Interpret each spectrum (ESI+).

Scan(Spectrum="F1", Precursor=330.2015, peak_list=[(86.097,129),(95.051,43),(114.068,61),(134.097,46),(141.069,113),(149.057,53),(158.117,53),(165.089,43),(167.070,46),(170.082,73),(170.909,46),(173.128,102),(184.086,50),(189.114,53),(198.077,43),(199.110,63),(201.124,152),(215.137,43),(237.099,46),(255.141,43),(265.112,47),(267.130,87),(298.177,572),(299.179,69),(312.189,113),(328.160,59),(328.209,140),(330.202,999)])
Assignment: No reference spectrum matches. Tentative formulas, best first: C15H28N3O5+, score 0.77. If right, neutral C15H27N3O5, [M+H]+. Assuming C15H28N3O5+: main product ions: 312.189 C15H26N3O4+, 298.177 C14H24N3O4+, 201.124 C9H17N2O3+, 198.077 C9H12NO4+, 173.128 C8H17N2O2+, 170.082 C8H12NO3+, 167.070 C9H11O3+, 158.117 C8H16NO2+, 149.057 C4H9N2O4+, 141.069 C11H9+, 134.097 C9H12N+, 86.097 C5H12N+. Mass differences fit CH4O to 298.177. Elutes at 2.4 min.

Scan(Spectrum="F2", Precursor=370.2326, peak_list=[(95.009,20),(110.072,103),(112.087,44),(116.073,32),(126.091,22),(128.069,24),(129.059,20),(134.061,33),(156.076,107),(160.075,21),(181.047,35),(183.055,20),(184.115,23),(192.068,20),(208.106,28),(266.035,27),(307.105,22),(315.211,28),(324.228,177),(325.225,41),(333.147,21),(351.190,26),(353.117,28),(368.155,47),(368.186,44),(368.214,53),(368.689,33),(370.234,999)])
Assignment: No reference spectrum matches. Tentative formulas, best first: C18H32N3O5+, score 0.37. Mass differences fit CH2O2 to 324.228. Elutes at 2.2 min.

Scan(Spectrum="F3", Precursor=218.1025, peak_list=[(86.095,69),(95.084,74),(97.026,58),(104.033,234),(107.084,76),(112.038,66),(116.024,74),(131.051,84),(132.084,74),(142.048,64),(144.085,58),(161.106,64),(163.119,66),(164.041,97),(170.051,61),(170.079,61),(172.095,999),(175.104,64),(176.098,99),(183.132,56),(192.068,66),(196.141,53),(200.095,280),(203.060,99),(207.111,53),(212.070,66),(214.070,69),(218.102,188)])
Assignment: Ion formula probably C9H16NO5+. Elutes at 2.0 min.

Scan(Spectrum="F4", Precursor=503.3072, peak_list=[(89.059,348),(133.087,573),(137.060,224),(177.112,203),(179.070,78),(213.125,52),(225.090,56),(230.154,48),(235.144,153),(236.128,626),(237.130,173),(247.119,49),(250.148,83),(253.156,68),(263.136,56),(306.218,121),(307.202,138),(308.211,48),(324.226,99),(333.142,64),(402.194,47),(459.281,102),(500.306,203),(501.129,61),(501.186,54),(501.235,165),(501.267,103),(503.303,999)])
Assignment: Ion formula probably C22H47O12+. Elutes at 2.5 min.

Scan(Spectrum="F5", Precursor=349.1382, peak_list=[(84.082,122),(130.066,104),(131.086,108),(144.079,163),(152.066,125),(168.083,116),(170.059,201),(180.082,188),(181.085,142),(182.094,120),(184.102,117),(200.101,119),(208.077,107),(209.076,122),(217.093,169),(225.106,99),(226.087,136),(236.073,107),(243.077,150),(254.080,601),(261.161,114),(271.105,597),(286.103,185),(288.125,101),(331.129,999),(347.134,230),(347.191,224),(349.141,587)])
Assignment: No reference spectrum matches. No confident formula. Mass differences fit H2O to 331.129. Small ions: 131.086 C10H11+, 130.066 C9H8N+, 84.082 C5H10N+. Elutes at 2.0 min.

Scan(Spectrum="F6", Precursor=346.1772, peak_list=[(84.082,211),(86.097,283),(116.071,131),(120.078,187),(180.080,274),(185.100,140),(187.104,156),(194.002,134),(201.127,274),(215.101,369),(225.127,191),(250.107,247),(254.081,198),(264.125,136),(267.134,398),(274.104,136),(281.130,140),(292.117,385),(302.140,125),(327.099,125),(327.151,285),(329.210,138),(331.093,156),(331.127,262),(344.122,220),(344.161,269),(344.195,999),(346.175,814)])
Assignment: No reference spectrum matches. No confident formula. Small ions: 116.071 C5H10NO2+, 86.097 C5H12N+, 84.082 C5H10N+. Often a marker: 84.082 (lysine or pipecolate immonium); isomers are possible. Elutes at 2.0 min.

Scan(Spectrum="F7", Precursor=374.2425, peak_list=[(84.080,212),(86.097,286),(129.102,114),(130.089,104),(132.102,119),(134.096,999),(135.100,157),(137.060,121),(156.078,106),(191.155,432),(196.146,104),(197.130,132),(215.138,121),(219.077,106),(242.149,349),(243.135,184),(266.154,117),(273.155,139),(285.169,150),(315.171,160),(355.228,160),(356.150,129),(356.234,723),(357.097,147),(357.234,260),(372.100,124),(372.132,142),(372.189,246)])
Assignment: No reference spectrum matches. Tentative formulas, best first: C21H32N3O3+, score 0.76. If right, neutral C21H31N3O3, [M+H]+. Assuming C21H32N3O3+: main product ions: 356.234 C21H30N3O2+, 315.171 C18H23N2O3+, 266.154 C18H20NO+, 242.149 C11H20N3O3+, 219.077 C11H11N2O3+, 215.138 C10H19N2O3+, 197.130 C10H17N2O2+, 191.155 C12H19N2+, 156.078 C6H10N3O2+, 137.060 C8H9O2+, 134.096 C9H12N+, 132.102 C6H14NO2+, 129.102 C6H13N2O+, 86.097 C5H12N+, 84.080 C5H10N+. Mass differences fit H2O to 356.234, C3H9N to 315.171. Elutes at 2.4 min.

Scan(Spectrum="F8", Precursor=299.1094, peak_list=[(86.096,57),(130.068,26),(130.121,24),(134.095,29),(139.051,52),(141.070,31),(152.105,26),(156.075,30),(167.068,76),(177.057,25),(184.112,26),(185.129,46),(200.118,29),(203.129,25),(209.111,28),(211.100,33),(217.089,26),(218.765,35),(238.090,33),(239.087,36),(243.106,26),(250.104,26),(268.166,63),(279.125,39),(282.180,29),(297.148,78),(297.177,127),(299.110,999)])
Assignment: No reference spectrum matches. No confident formula. Mass differences fit C5H8O4 to 167.068. Small ions: 141.070 C11H9+, 86.096 C5H12N+. Often a marker: 86.096 (leucine or isoleucine immonium); isomers are possible. Elutes at 2.5 min.

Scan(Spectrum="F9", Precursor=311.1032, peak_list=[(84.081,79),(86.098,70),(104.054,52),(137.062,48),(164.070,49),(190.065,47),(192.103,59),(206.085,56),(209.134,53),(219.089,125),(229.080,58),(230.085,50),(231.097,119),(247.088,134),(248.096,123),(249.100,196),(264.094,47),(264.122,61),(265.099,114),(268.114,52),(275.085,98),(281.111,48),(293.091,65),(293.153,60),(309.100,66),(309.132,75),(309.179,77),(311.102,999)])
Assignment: Ion formula probably C17H15N2O4+. Elutes at 2.4 min.

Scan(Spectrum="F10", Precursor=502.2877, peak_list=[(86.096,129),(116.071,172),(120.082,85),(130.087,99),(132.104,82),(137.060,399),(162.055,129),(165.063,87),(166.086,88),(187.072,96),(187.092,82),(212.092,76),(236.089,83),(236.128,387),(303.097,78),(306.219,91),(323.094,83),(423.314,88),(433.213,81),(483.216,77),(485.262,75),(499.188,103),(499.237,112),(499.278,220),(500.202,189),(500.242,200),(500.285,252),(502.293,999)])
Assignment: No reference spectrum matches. No confident formula. Mass differences fit NH3 to 485.262. Small ions: 120.082 C8H10N+, 116.071 C5H10NO2+, 86.096 C5H12N+. Often a marker: 120.082 (phenylalanine immonium), 86.096 (leucine or isoleucine immonium); isomers are possible. Elutes at 2.6 min.

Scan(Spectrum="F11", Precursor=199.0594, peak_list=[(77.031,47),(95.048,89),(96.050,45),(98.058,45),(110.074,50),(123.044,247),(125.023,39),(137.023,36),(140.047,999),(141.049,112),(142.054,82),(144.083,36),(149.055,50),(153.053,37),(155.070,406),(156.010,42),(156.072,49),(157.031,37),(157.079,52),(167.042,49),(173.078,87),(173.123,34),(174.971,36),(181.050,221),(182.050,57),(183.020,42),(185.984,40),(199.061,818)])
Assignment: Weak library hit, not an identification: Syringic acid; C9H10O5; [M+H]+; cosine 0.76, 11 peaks. Tentative formulas, best first: C9H11O5+, score 0.95. If right, neutral C9H10O5, [M+H]+. Assuming C9H11O5+: peaks explained: 181.050 C9H9O4+, 155.070 C8H11O3+, 123.044 C7H7O2+, 95.048 C6H7O+. Mass differences fit H2O to 181.050, CO2 to 155.070. Elutes at 2.0 min.

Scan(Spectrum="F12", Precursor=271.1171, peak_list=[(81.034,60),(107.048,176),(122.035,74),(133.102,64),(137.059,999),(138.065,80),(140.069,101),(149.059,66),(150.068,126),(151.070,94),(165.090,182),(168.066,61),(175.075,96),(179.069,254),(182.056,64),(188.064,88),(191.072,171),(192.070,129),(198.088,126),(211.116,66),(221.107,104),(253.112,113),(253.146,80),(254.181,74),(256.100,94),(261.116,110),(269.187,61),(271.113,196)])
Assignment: Ion formula probably C13H19O6+. Confidence 0.51. Elutes at 2.1 min.
Peak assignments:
191.072 = C11H11O3+
179.069 = C10H11O3+
175.075 = C11H11O2+
165.090 = C10H13O2+
149.059 = C9H9O2+
137.059 = C8H9O2+
133.102 = C10H13+
107.048 = C7H7O+
81.034 = C5H5O+

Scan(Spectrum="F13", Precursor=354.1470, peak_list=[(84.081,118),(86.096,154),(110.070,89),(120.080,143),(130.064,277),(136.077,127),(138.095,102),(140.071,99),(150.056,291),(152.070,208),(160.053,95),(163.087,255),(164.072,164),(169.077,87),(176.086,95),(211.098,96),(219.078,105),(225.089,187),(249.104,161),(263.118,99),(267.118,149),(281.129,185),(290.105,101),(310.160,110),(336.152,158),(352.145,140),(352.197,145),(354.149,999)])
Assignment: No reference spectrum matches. No confident formula. Mass differences fit CO2 to 310.160. Small ions: 136.077 C8H10NO+, 86.096 C5H12N+, 84.081 C5H10N+. Often a marker: 136.077 (tyrosine immonium), 86.096 (leucine or isoleucine immonium), 84.081 (lysine or pipecolate immonium); isomers are possible. Elutes at 2.2 min.

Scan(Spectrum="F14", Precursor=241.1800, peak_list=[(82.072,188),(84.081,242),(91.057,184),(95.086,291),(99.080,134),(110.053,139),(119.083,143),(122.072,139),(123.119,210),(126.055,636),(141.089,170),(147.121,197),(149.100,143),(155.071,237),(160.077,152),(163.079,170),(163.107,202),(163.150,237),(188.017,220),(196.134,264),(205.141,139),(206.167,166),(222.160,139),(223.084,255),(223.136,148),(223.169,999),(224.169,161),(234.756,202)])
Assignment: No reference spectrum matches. No confident formula. Mass differences fit H2O to 223.169. Small ions: 95.086 C7H11+. Elutes at 2.3 min.

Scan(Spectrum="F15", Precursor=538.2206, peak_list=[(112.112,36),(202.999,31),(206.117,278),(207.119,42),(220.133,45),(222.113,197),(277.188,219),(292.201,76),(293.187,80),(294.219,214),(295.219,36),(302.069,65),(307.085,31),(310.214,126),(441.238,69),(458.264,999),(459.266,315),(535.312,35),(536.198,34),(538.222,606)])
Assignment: C25H36N3O8S+; most likely C25H35N3O8S as [M+H]+. No structure assigned. Confidence 0.84. Elutes at 2.2 min.
Peak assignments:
538.222 = C25H36N3O8S+ precursor
458.264 = C25H36N3O5+
441.238 = C25H33N2O5+
302.069 = C12H16NO6S+
294.219 = C16H28N3O2+
292.201 = C16H26N3O2+
222.113 = C12H16NO3+
220.133 = C13H18NO2+
206.117 = C12H16NO2+

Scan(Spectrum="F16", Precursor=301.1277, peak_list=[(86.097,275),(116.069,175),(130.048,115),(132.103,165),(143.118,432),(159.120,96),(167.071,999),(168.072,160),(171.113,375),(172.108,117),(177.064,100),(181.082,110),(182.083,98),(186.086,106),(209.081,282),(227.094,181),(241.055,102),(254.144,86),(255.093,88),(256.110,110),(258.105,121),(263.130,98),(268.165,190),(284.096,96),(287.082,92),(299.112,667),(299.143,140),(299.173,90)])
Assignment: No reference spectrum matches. No confident formula. Small ions: 132.103 C6H14NO2+, 86.097 C5H12N+. Often a marker: 86.097 (leucine or isoleucine immonium); isomers are possible. Elutes at 2.4 min.

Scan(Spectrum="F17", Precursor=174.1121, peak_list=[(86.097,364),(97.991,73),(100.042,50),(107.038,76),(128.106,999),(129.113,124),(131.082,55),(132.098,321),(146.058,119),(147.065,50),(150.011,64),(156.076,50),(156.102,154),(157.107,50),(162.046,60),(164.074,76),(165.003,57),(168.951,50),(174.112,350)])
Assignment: Tentatively N-acetyl-l-leucine, CC(=O)NC(CC(C)C)C(=O)O or a related isomer (C8H15NO3, [M+H]+). Class: Carboxylic acids and derivatives. This scan alone may not settle the call. Confidence 0.55. Elutes at 2.2 min.
Peak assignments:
174.112 = C8H16NO3+ precursor
156.102 = C8H14NO2+
128.106 = C7H14NO+
86.097 = C5H12N+
Structure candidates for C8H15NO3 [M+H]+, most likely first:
N-acetyl-l-leucine, CC(=O)NC(CC(C)C)C(=O)O: 55%
N-acetyl-d-norleucine, CCCCC(NC(C)=O)C(=O)O: 3%
something else: 42%

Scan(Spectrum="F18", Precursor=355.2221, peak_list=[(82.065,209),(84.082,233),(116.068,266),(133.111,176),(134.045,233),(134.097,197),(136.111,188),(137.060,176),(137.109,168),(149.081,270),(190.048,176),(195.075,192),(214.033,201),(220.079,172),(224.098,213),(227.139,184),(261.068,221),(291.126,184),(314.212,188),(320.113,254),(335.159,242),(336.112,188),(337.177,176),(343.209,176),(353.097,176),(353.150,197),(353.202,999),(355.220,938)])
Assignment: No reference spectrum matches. No confident formula. Small ions: 134.097 C9H12N+, 82.065 C5H8N+. Elutes at 2.5 min.

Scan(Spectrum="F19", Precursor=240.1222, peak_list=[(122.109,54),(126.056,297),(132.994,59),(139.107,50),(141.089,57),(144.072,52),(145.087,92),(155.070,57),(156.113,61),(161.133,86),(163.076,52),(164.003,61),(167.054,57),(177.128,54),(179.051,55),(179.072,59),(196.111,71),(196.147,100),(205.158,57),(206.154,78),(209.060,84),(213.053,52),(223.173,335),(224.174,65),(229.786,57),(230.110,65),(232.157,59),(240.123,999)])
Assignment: Ion formula probably C12H18NO4+. This scan alone may not settle the call. Elutes at 2.2 min.

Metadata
Source: Mus musculus
Mass spectrometer: maXis
Preparation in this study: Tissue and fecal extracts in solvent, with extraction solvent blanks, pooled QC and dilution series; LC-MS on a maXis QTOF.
Material: cecum
Treatment: Streptococcus with PIC
Study: CalTech murine model autism study
Tags: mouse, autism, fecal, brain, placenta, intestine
